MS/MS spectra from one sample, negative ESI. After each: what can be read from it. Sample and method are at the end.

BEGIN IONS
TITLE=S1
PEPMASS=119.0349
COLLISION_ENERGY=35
59.013 999 C2H3O2- (C2H4O2 lost)
END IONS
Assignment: Composition C4H7O4-; not identified further. A better scan would help confirm this. (p = 0.98) The spectrum may be mixed. tR 7.3 min.

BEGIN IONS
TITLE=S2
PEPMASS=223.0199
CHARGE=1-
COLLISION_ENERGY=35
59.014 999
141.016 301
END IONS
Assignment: Likely salt cluster ion: C6H9O6Na2-. (p = 0.97). tR 7.3 min.

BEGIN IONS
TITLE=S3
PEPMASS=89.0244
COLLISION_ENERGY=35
89.024 999 C3H5O3- (precursor)
59.013 138 C2H3O2- (CH2O lost)
50.714 39
50.326 26
58.572 26
78.046 23
END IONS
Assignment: Likely formula C3H6O3 ([M-H]-, ion C3H5O3-). A better scan would help confirm this. (p = 0.84). tR 7.3 min.
Possible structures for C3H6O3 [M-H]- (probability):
- 2-methyloxirane-2,3-diol, CC1(O)OC1O (0.25)
- cyclopropane-1,1,2-triol, OC1CC1(O)O (0.09)
- Dihydroxyacetone, O=C(CO)CO (0.09)
- Methoxyacetic acid, COCC(=O)O (0.07)
- not listed (0.50)

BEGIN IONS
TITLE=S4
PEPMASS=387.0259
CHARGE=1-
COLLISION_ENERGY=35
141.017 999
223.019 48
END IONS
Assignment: Likely salt cluster ion: C10H15O10Na4-. (p = 0.79). tR 7.3 min.

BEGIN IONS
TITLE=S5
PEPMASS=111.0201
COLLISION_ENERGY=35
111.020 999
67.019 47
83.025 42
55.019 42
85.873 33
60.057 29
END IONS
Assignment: Likely formula C4H4N2O2 ([M-H]-, ion C4H3N2O2-). tR 7.3 min.

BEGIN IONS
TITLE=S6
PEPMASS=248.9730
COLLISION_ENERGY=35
248.973 999 C9H7Cl2O4- (precursor)
59.013 63 C2H3O2-
86.001 60
101.024 48 C4H5O3-
131.035 41 C5H7O4-
112.985 30
75.008 27 C2H3O3-
113.024 24 C5H5O3-
68.995 22
87.008 20 C3H3O3-
154.974 20
166.982 19
71.013 19 C3H3O2-
232.055 18
202.793 18
164.932 18
99.881 17
END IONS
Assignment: Best ion formula, uncertain: C9H7Cl2O4-. A better scan would help confirm this. (p = 0.87). tR 7.3 min.

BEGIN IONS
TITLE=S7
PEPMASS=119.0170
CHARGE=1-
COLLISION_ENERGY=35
59.013 999 C2H3O2- (C2H4S lost)
END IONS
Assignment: Likely formula C4H8O2S ([M-H]-, ion C4H7O2S-). A better scan would help confirm this. (p = 0.83). tR 7.3 min.
Possible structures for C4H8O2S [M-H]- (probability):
- 3-(Methylthio)propionic acid, CSCCC(=O)O (0.25)
- 2-sulfanylethyl acetate, CC(=O)OCCS (0.03)
- not listed (0.72)

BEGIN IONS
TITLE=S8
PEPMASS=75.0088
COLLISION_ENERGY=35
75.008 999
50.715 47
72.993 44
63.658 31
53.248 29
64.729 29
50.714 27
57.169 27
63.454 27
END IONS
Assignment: Composition C2H3O3-; not identified further. A better scan would help confirm this. tR 7.3 min.

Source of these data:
Sample origin: Homo sapiens
Instrument: Thermo Orbitrap Fusion Lumos Tribrid
Study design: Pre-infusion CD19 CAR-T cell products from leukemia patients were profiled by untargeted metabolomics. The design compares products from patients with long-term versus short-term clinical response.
This injection: material: pre-infusion CD19 CAR-T cells; method: HILIC negative mode; clinical group: leukemia; outcome: Short term responders; sample source: CAR-T cells
Title: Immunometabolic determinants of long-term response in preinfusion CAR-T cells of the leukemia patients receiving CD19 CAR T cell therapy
